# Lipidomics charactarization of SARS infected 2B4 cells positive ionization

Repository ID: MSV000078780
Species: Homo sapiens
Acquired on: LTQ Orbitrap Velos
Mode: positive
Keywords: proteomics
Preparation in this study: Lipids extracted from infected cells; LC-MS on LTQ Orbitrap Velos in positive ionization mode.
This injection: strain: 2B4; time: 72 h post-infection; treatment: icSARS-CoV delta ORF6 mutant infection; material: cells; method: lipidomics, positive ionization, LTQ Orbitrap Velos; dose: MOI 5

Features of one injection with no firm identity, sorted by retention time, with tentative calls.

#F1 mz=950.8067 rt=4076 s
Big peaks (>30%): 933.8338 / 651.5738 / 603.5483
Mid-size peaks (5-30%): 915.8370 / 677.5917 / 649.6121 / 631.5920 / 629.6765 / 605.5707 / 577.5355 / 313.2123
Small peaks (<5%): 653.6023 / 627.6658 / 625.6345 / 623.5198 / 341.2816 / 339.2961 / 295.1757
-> Tentative composition C61H108NO6+. This scan alone may not settle the call.

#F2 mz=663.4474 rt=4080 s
Big peaks (>30%): 495.2615 [C30H40O4P+] / 439.1994 [C26H32O4P+]
Mid-size peaks (5-30%): 551.3239 [C34H48O4P+] / 383.1369 [C22H24O4P+]
-> [M+H]+ of C42H63O4P; probably Tris(2,4-di-tert-butylphenyl)phosphate, CC(C)(C)c1ccc(OP(=O)(Oc2ccc(C(C)(C)C)cc2C(C)(C)C)Oc2ccc(C(C)(C)C)cc2C(C)(C)C)c(C(C)(C)C)c1 or a near isomer.
Chance of each structure for C42H63O4P [M+H]+: 0.43 Tris(2,4-di-tert-butylphenyl)phosphate, CC(C)(C)c1ccc(OP(=O)(Oc2ccc(C(C)(C)C)cc2C(C)(C)C)Oc2ccc(C(C)(C)C)cc2C(C)(C)C)c(C(C)(C)C)c1; 0.03 tris(3,5-ditert-butylphenyl) phosphate, CC(C)(C)c1cc(OP(=O)(Oc2cc(C(C)(C)C)cc(C(C)(C)C)c2)Oc2cc(C(C)(C)C)cc(C(C)(C)C)c2)cc(C(C)(C)C)c1; 0.54 not listed

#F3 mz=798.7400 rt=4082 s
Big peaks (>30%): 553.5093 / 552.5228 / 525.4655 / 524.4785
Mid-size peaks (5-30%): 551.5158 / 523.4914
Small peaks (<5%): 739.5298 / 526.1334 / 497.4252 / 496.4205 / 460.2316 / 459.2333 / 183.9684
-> Tentative composition C49H98NO6+. The selected precursor is its M+2 isotope peak.

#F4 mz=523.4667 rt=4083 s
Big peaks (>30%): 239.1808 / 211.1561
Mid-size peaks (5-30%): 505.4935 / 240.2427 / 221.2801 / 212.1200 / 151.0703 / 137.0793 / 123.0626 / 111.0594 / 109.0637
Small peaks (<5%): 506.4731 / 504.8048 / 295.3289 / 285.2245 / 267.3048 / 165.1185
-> Ion formula C33H63O4+; adduct and structure open. This scan alone may not settle the call.

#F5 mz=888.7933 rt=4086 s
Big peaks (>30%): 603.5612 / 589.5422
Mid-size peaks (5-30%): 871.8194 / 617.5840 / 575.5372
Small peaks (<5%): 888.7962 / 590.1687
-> Tentative composition C56H106NO6+.

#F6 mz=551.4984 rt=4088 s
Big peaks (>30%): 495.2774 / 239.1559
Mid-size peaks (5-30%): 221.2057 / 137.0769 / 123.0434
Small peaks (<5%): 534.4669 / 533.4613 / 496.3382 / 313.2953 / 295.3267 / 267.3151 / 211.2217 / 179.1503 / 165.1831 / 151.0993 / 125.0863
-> Ion formula C35H67O4+; adduct and structure open. This scan alone may not settle the call.

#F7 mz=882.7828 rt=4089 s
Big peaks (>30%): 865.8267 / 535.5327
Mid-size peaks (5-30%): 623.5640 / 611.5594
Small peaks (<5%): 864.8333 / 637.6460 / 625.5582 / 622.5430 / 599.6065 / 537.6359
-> Tentative composition C57H104NO5+. This scan alone may not settle the call. Much of the strong signal is not assigned to this ion.

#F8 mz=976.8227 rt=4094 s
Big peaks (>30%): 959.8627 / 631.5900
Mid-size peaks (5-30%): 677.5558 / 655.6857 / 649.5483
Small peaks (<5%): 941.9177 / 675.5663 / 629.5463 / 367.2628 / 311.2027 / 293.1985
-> Tentative composition C63H110NO6+. This scan alone may not settle the call.
